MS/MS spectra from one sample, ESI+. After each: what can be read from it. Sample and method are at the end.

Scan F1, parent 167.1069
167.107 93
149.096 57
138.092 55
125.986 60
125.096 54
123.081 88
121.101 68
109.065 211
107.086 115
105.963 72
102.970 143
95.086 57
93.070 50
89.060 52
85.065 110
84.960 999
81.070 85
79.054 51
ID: C10H15O2+; most likely C10H14O2 as [M+H]+. No structure assigned. Much of the strong signal is not assigned to this ion. It comes off at 1.4 min.

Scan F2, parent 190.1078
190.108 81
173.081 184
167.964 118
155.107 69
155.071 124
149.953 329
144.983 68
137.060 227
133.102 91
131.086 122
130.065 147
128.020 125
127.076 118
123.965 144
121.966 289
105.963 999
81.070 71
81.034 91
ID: Best ion formula, uncertain: C8H16NO4+. Much of the strong signal is not assigned to this ion. It comes off at 1.4 min.

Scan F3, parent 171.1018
154.086 371
153.091 145 C9H13O2+
149.941 138
148.977 999
130.967 548
126.092 211
125.096 208 C8H13O+
125.060 331 C7H9O2+
111.081 292 C7H11O+
111.044 207 C6H7O2+
109.065 182 C7H9O+
107.086 226 C8H11+
97.065 134 C6H9O+
93.070 171 C7H9+
89.940 151
83.086 176 C6H11+
81.070 186 C6H9+
55.055 197 C4H7+
ID: C9H15O3+; most likely C9H14O3 as [M+H]+. No structure assigned. It comes off at 1.4 min.

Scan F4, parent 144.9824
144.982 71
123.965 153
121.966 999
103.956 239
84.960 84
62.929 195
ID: Likely inorganic or metal-containing ion. It comes off at 1.4 min.

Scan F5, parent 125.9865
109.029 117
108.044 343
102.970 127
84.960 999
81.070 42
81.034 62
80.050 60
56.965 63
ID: Reads as calcium adduct ion (CaC3H4NO2+). It comes off at 1.5 min.

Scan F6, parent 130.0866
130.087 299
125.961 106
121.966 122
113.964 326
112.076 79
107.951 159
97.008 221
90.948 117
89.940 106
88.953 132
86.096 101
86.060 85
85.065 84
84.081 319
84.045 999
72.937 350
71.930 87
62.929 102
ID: C6H12NO2+; most likely C6H11NO2 as [M+H]+. No structure assigned. It comes off at 1.5 min.

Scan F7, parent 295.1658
295.166 511 precursor
250.934 48
232.924 97
196.098 80 C10H14NO3+
165.096 42
164.092 340 C6H14NO4+
152.092 68 C5H14NO4+
145.085 86
144.081 999 C10H10N+
101.060 59 C5H9O2+
86.097 287 C5H12N+
ID: [M+H]+ of C15H22N2O4; a weak lead is OCC(O)C(O)C(O)CNCCc1c[nH]c2ccccc12 or something close to it. Likely class: Indoles and derivatives. It comes off at 1.5 min.
Ranked candidates for C15H22N2O4 [M+H]+: OCC(O)C(O)C(O)CNCCc1c[nH]c2ccccc12, p=0.15 | other, p=0.85

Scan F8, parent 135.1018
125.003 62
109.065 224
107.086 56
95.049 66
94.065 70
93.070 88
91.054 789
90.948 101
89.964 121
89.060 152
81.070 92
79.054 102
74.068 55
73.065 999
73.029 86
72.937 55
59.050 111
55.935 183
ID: C6H15O3+; most likely C6H14O3 as [M+H]+. No structure assigned. It comes off at 1.5 min.

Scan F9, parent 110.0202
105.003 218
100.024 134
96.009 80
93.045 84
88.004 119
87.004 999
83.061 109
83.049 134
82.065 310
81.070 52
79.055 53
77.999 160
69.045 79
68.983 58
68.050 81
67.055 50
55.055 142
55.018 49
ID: Reads as magnesium adduct ion (MgC2H4N3O+). It comes off at 1.5 min.

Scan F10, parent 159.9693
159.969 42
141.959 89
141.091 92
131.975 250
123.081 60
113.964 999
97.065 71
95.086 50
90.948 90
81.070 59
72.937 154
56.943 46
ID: Likely inorganic or metal-containing ion. It comes off at 1.5 min.

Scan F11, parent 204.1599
189.113 149
187.097 634
170.090 148
169.086 944
163.941 180
151.076 381
146.064 159
141.091 495 C8H13O2+
128.951 141
127.076 403 C7H11O2+
125.097 153 C8H13O+
123.081 999 C8H11O+
109.065 624 C7H9O+
99.081 176 C6H11O+
95.086 173 C7H11+
85.029 128 C4H5O2+
81.070 280 C6H9+
76.076 192 C3H10NO+
ID: Best ion formula, uncertain: C10H22NO3+. It comes off at 1.6 min.

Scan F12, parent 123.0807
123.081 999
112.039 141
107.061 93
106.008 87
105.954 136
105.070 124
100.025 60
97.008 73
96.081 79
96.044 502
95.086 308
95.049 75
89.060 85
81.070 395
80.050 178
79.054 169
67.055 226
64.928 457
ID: The ion is C8H11O+. Possibly formed in the source. It comes off at 1.6 min.

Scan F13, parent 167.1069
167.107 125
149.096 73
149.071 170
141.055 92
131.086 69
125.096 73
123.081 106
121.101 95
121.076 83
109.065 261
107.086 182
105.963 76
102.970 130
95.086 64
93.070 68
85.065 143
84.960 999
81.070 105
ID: C10H15O2+; most likely C10H14O2 as [M+H]+. No structure assigned. Much of the strong signal is not assigned to this ion. It comes off at 1.6 min.

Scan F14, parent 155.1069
155.107 853 precursor
137.097 267 C9H13O+
131.975 215
113.964 999
111.044 252 C6H7O2+
109.101 289 C8H13+
109.065 339 C7H9O+
99.044 574 C5H7O2+
97.065 948 C6H9O+
95.086 568 C7H11+
95.049 269 C6H7O+
93.070 214 C7H9+
85.065 164 C5H9O+
81.070 279 C6H9+
72.937 464
71.049 200 C4H7O+
69.070 151 C5H9+
67.055 200 C5H7+
ID: C9H15O2+; most likely C9H14O2 as [M+H]+. No structure assigned. It comes off at 1.6 min.

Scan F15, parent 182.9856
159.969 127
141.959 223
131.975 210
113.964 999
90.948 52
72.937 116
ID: Likely inorganic or metal-containing ion. It comes off at 1.6 min.

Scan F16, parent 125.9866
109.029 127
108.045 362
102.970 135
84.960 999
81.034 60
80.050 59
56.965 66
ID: Reads as calcium adduct ion (CaC3H4NO2+). It comes off at 1.6 min.

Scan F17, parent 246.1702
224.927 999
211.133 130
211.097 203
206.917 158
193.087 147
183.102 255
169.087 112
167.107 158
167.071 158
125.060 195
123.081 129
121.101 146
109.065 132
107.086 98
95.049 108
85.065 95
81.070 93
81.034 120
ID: Best ion formula, uncertain: C12H24NO4+. It comes off at 1.7 min.

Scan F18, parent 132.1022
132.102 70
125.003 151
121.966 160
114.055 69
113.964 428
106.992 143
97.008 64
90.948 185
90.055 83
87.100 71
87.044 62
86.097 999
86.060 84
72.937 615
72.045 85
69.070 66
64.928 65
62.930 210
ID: C6H14NO2+; most likely C6H13NO2 as [M+H]+. No structure assigned. Much of the strong signal is not assigned to this ion. It comes off at 1.7 min.

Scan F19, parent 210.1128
210.113 999 precursor
193.931 294
193.123 207
193.098 350
193.086 221 C11H13O3+
192.102 222 C11H14NO2+
165.055 268 C9H9O3+
151.076 210 C9H11O2+
151.039 275 C8H7O3+
149.060 304 C9H9O2+
135.117 208 C10H15+
123.081 217 C8H11O+
109.101 242 C8H13+
109.065 298 C7H9O+
99.044 299 C5H7O2+
95.086 235 C7H11+
87.044 226 C4H7O2+
81.070 225 C6H9+
ID: Best ion formula, uncertain: C11H16NO3+. It comes off at 1.7 min.

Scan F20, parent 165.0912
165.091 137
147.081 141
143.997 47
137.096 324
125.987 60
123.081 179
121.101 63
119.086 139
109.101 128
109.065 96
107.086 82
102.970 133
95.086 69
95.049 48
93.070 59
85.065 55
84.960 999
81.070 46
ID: The ion is C10H13O2+. Much of the strong signal is not assigned to this ion. It comes off at 1.7 min.

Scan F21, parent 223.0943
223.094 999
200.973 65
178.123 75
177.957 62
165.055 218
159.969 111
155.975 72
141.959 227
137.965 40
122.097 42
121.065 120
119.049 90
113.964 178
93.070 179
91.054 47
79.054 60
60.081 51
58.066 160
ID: C10H16NaO4+; most likely C10H16O4 as [M+Na]+. No structure assigned. It comes off at 1.7 min.

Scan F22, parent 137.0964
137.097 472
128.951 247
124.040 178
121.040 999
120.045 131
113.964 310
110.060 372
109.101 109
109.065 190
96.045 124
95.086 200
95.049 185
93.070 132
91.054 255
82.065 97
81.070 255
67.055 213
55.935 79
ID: Best ion formula, uncertain: C9H13O+. Possibly formed in the source. It comes off at 1.7 min.

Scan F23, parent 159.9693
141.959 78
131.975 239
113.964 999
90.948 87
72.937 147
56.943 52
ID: Likely inorganic or metal-containing ion. It comes off at 1.7 min.

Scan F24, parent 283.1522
283.152 999 precursor
255.032 106
247.134 40
239.149 53
239.059 42
206.081 34
167.070 34
135.081 33 C9H11O+
127.076 39 C7H11O2+
125.060 44 C7H9O2+
123.081 39 C8H11O+
113.060 37 C6H9O2+
109.065 59 C7H9O+
99.044 79 C5H7O2+
95.086 58 C7H11+
95.049 39 C6H7O+
89.060 68 C4H9O2+
55.055 33 C4H7+
ID: Best ion formula, uncertain: C13H24NaO5+. This ion alone may not settle the call. It comes off at 1.7 min.

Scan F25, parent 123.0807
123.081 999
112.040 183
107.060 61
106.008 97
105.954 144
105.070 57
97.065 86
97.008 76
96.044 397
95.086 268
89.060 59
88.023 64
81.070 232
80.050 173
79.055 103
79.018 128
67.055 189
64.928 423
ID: The ion is C8H11O+. It comes off at 1.8 min.

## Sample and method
Source: Homo sapiens
MS platform: Q Exactive
Study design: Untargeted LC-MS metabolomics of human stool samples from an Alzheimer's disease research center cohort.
Material: stool
Data set: U19 Stanford ADRC Samples
Accession: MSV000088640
